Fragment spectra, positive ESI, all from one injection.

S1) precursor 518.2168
320.0917 100 C19H14NO4+
518.2209 37 precursor
292.0963 3
502.1545 2
Identity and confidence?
Best ion formula, uncertain: C30H32NO7+. Collision energy 27.5.
Candidates for C30H31NO7 [M+H]+, with the chance of each: COc1ccc(C(O)=C2C(=O)C(=O)N(CCOC(C)C)C2c2cccc(Oc3ccccc3)c2)c(OC)c1: 0.37; other: 0.63

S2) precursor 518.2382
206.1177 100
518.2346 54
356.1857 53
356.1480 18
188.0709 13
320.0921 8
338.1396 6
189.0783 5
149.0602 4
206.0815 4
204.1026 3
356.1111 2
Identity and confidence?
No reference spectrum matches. Ranked ion formulas (unconfirmed): C27H36NO9+, score 0.87. If C27H36NO9+: main product ions: 356.1857 C21H26NO4+, 338.1396 C20H20NO4+, 206.1177 C12H16NO2+, 188.0709 C11H10NO2+. Mass differences fit C6H10O5 to 356.1857. Collision energy 27.5.

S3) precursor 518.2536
334.1071 100 C20H16NO4+
319.0836 34 C19H13NO4+•
320.0915 34 C19H14NO4+
318.0755 7 C19H12NO4+
290.0803 5 C18H12NO3+
304.0601 5 C18H10NO4+
338.0655 5 C18H12NO6+
Best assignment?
Best ion formula, uncertain: C31H36NO6+. Collision energy 27.5.

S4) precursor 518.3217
518.3221 100 precursor
146.9818 63 C2H5NaO4P+
86.0971 39 C5H12N+
459.2496 35 C21H41NaO7P+
313.2738 26 C19H37O3+
57.0708 23 C4H9+
71.0864 19 C5H11+
95.0861 14 C7H11+
85.1018 10 C6H13+
57.0344 8 C3H5O+
81.0706 7 C6H9+
71.0737 7
83.0862 7 C6H11+
109.1018 6 C8H13+
97.1017 6 C7H13+
336.1241 5
67.0550 3 C5H7+
69.0707 2
What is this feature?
Likely the lipid LPC 16:0 (C24H50NO7P, [M+Na]+). Collision energy 27.5.

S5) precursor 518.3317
303.2317 100
285.2212 99
339.2528 44 C20H35O4+
85.0291 27 C4H5O2+
95.0861 27 C7H11+
109.1015 22 C8H13+
133.1010 21 C10H13+
121.1012 19 C9H13+
267.2102 18 C20H27+
107.0859 18 C8H11+
321.2451 17 C23H31N+•
257.2270 17 C19H29+
159.1167 17 C12H15+
135.1171 16 C10H15+
119.0859 15 C9H11+
147.1170 15 C11H15+
177.1280 15 C12H17O+
149.1324 14 C11H17+
Best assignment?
Likely formula C26H44O9 ([M+NH4]+, ion C26H48NO9+). Collision energy 27.5.

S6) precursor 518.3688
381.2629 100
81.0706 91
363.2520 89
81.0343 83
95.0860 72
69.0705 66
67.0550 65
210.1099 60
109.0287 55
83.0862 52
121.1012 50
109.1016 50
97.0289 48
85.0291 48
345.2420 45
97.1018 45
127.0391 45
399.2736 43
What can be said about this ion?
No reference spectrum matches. Formula: undetermined. Small ions: 127.0391 C6H7O3+, 121.1012 C9H13+, 109.1016 C8H13+, 109.0287 C6H5O2+, 97.1018 C7H13+, 97.0289 C5H5O2+, 95.0860 C7H11+, 85.0291 C4H5O2+, 83.0862 C6H11+, 81.0706 C6H9+, 69.0705 C5H9+. Collision energy 27.5.

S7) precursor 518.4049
227.1277 100 C12H19O4+
125.0961 81 C8H13O+
245.1383 77 C12H21O5+
313.2740 77 C19H37O3+
97.1018 75 C7H13+
483.3681 71 C28H51O6+
189.1119 39 C9H17O4+
83.0862 33 C6H11+
71.0863 23 C5H11+
81.0704 21 C6H9+
85.1017 20 C6H13+
107.0861 19 C8H11+
57.0708 12 C4H9+
55.0552 11 C4H7+
67.0550 11 C5H7+
95.0860 11 C7H11+
109.1016 7 C8H13+
135.0803 6 C9H11O+
What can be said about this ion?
Best ion formula, uncertain: C28H56NO7+. Collision energy 27.5.

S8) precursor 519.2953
297.2209 100 C21H29O+
109.0288 45 C6H5O2+
127.0387 37 C6H7O3+
69.0342 32 C4H5O+
81.0340 32 C5H5O+
85.0291 28 C4H5O2+
187.0601 27 C8H11O5+
145.1014 21 C11H13+
321.0964 19 C16H17O7+
205.0712 18 C8H13O6+
93.0703 18 C7H9+
133.1012 16 C10H13+
97.0288 15 C5H5O2+
99.0445 15 C5H7O2+
107.0859 14 C8H11+
336.1223 14
137.0599 14 C8H9O2+
315.2313 14 C21H31O2+
What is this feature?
Likely formula C29H42O8 ([M+H]+, ion C29H43O8+). Collision energy 27.5.
Candidates for C29H42O8 [M+H]+, with the chance of each: CC(=O)OCC1OC(OC2CCC3(C)C(=CCC4C3CCC3(C)C(C(C)=O)=CCC43)C2)C(O)C(O)C1O (in silico): 0.13; CC(=O)OC1C(OC2CCC3(C)C(=CCC4C3CCC3(C)C(C(C)=O)=CCC43)C2)OC(CO)C(O)C1O: 0.04; other: 0.83

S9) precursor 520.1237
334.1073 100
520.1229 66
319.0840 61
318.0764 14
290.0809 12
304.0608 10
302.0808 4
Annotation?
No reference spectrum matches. Ranked ion formulas (unconfirmed): C27H22NO10+, score 0.78. If C27H22NO10+: fragments: 334.1073 C20H16NO4+, 318.0764 C19H12NO4+, 304.0608 C18H10NO4+, 302.0808 C19H12NO3+, 290.0809 C18H12NO3+. Collision energy 27.5.

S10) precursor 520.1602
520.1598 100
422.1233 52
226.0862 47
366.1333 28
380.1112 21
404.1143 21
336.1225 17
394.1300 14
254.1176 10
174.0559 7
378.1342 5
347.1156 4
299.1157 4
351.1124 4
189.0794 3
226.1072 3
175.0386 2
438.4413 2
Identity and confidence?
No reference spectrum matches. Ranked ion formulas (unconfirmed): C28H26NO9+, score 0.77. If C28H26NO9+: main product ions: 422.1233 C23H20NO7+, 404.1143 C23H18NO6+, 394.1300 C22H20NO6+, 378.1342 C22H20NO5+, 366.1333 C21H20NO5+, 336.1225 C20H18NO4+, 254.1176 C16H16NO2+, 226.1072 C11H16NO4+, 226.0862 C14H12NO2+, 175.0386 C10H7O3+, 174.0559 C10H8NO2+. Collision energy 27.5.

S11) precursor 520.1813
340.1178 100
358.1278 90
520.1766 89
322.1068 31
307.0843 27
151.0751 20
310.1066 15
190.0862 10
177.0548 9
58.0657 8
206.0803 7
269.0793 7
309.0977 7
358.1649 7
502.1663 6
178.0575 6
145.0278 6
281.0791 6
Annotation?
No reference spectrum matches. Formula: undetermined. Mass differences fit C6H10O5 to 358.1278, C6H12O6 to 340.1178. Small ions: 58.0657 C3H8N+. Collision energy 27.5.

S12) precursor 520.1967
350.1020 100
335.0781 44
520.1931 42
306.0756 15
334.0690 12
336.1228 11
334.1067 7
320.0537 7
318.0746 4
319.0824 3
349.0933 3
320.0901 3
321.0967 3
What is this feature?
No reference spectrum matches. Ranked ion formulas (unconfirmed): C29H30NO8+, score 0.77. If right, neutral C29H29NO8, [M+H]+. If C29H30NO8+: fragments: 350.1020 C20H16NO5+, 336.1228 C20H18NO4+, 334.1067 C20H16NO4+, 306.0756 C18H12NO4+. Collision energy 27.5.

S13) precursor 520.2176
520.2206 100 precursor
281.0808 56 C17H13O4+
340.1187 39 C19H18NO5+
298.0832 25 C17H14O5+•
322.1083 21
58.0661 20 C3H8N+
307.0839 18
358.1279 17 C19H20NO6+
192.1018 13 C11H14NO2+
295.0968 9 C18H15O4+
253.0864 9 C16H13O3+
310.1083 8 C18H16NO4+
313.1054 8
308.0936 4
309.0994 2
279.0649 2 C17H11O4+
85.0290 2 C4H5O2+
235.0744 2
Identity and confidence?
Likely formula C26H33NO10 ([M+H]+, ion C26H34NO10+). Collision energy 27.5.

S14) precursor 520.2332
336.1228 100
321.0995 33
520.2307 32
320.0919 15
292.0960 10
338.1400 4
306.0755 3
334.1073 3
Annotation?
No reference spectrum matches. Ranked ion formulas (unconfirmed): C30H34NO7+, score 0.85. If right, neutral C30H33NO7, [M+H]+. If C30H34NO7+: main product ions: 338.1400 C20H20NO4+, 336.1228 C20H18NO4+, 320.0919 C19H14NO4+, 292.0960 C18H14NO3+. Collision energy 27.5.

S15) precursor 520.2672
88.0400 100 C3H6NO2+
335.2580 94 C21H35O3+
81.0707 47 C6H9+
98.9847 46 H4O4P+
95.0860 42 C7H11+
93.0708 37 C7H9+
67.0552 33 C5H7+
106.0502 31 C3H8NO3+
107.0862 25 C8H11+
79.0551 24 C6H7+
261.2216 23 C18H29O+
60.0453 21 C2H6NO+
121.1018 20 C9H13+
520.2709 19 precursor
415.2241 11 C21H36O6P+
69.0707 10 C5H9+
105.0706 10 C8H9+
109.1017 10 C8H13+
What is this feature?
Likely the lipid LPS 18:3 (C24H42NO9P, [M+H]+). Collision energy 27.5.

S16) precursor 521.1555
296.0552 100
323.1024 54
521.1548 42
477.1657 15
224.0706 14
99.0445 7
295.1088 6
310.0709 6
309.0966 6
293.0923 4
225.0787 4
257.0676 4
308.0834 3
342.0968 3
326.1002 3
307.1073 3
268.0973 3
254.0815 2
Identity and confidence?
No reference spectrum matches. Ranked ion formulas (unconfirmed): C27H25N2O9+, score 0.27. Mass differences fit CO2 to 477.1657. Small ions: 99.0445 C5H7O2+. Collision energy 27.5.

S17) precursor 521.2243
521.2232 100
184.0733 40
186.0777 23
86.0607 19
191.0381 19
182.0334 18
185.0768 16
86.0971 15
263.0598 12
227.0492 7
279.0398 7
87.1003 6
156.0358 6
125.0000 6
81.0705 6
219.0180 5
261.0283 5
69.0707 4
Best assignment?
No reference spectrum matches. Formula: undetermined. Small ions: 86.0971 C5H12N+, 86.0607 C4H8NO+, 81.0705 C6H9+. Collision energy 27.5.

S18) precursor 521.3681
341.3048 100 C21H41O3+
57.0708 62 C4H9+
71.0863 55 C5H11+
95.0861 39 C7H11+
85.1018 34 C6H13+
81.0706 27 C6H9+
267.2682 23 C18H35O+
359.3152 20 C21H43O4+
109.1016 17 C8H13+
83.0862 16 C6H11+
97.1016 16 C7H13+
67.0551 15 C5H7+
69.0707 14 C5H9+
123.1171 9 C9H15+
111.1171 7 C8H15+
285.2774 6
55.0551 5 C4H7+
57.0344 5 C3H5O+
What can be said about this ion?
Likely the lipid MGMG 18:0 (C27H52O9, [M+H]+). Collision energy 27.5.

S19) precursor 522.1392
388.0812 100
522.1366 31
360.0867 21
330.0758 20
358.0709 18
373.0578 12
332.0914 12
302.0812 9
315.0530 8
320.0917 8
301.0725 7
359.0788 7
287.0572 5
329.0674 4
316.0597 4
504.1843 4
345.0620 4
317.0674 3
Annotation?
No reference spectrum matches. Ranked ion formulas (unconfirmed): C27H24NO10+, score 0.72. If C27H24NO10+: peaks explained: 388.0812 C22H14NO6+, 360.0867 C21H14NO5+, 358.0709 C21H12NO5+, 332.0914 C20H14NO4+, 330.0758 C20H12NO4+, 320.0917 C19H14NO4+, 316.0597 C19H10NO4+, 302.0812 C19H12NO3+. Mass differences fit C6H10O5 to 360.0867. Collision energy 27.5.

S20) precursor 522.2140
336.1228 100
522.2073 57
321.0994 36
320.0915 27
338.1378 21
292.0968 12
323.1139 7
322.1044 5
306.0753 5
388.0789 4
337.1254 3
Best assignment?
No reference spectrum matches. Ranked ion formulas (unconfirmed): C29H32NO8+, score 0.13. Collision energy 27.5.

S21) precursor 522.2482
522.2499 100 precursor
352.1542 50 C21H22NO4+
337.1307 11 C20H19NO4+•
231.1012 10 C14H15O3+
273.1485 9 C17H21O3+
336.1232 8 C20H18NO4+
205.1096 7 C12H15NO2+•
338.1378 5 C20H20NO4+
206.1182 4 C12H16NO2+
322.1084 4 C19H16NO4+
203.1079 3
190.0873 3 C11H12NO2+
204.1021 3 C12H14NO2+
308.1303 3
320.1283 2 C20H18NO3+
321.0994 1
192.1027 1
334.1084 1
What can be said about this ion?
Best ion formula, uncertain: C30H36NO7+. Collision energy 27.5.

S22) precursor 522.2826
337.2734 100 C21H37O3+
88.0399 96 C3H6NO2+
81.0706 48 C6H9+
98.9847 47 H4O4P+
106.0503 47 C3H8NO3+
95.0861 44 C7H11+
67.0551 43 C5H7+
69.0707 26 C5H9+
155.0103 24 C3H8O5P+
109.1013 20 C8H13+
522.2843 19 precursor
504.2723 18 C24H43NO8P+
263.2374 18 C18H31O+
93.0702 17 C7H9+
83.0863 16 C6H11+
173.0209 16 C3H10O6P+
60.0453 14 C2H6NO+
55.0552 13 C4H7+
What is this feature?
A weak lead: LPS 18:2, C24H44NO9P, [M+H]+. Collision energy 27.5.

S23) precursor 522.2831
337.2731 100 C21H37O3+
88.0400 98 C3H6NO2+
106.0503 50 C3H8NO3+
81.0705 47 C6H9+
95.0861 43 C7H11+
98.9845 41 H4O4P+
176.0708 34 C10H10NO2+
522.2794 30 precursor
67.0551 29 C5H7+
263.2364 24 C18H31O+
69.0707 23 C5H9+
109.1016 21 C8H13+
93.0703 14 C7H9+
55.0552 13 C4H7+
155.0107 13 C3H8O5P+
504.2718 12 C24H43NO8P+
60.0454 10 C2H6NO+
417.2407 10 C21H38O6P+
What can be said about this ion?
A weak lead: LPS 18:2, C24H44NO9P, [M+H]+. Collision energy 27.5.

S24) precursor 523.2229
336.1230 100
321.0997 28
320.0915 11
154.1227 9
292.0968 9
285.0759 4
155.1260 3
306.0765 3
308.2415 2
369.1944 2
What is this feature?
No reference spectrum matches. Ranked ion formulas (unconfirmed): C32H31N2O5+, score 0.50. If right, neutral C32H30N2O5, [M+H]+. If C32H31N2O5+: fragments: 336.1230 C20H18NO4+, 320.0915 C19H14NO4+, 292.0968 C18H14NO3+, 154.1227 C9H16NO+. Collision energy 27.5.

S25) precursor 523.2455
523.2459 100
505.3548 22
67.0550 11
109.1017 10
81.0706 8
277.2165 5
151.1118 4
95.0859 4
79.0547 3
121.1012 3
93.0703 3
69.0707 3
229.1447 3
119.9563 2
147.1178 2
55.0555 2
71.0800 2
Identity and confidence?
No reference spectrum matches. Formula: undetermined. Small ions: 151.1118 C10H15O+, 121.1012 C9H13+, 109.1017 C8H13+, 95.0859 C7H11+, 93.0703 C7H9+, 81.0706 C6H9+, 79.0547 C6H7+. Collision energy 27.5.

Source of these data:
Study organism: Coptis chinensis
MS platform: Q Exactive
Data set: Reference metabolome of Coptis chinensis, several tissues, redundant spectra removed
